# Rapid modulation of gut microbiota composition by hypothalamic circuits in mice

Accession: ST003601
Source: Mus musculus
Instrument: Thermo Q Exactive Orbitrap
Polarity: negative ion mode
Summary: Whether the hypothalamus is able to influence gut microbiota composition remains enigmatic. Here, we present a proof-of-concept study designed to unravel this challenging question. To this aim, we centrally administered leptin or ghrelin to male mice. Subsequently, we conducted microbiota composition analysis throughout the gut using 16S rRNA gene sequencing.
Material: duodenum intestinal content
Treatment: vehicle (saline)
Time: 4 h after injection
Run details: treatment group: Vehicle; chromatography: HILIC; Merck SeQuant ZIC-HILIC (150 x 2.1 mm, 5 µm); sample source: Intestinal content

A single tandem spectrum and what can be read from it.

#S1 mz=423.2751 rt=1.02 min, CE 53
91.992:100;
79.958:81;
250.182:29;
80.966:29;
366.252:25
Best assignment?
Best ion formula, uncertain: C24H39O6-. Some main peaks are unassigned, so the spectrum may be mixed.
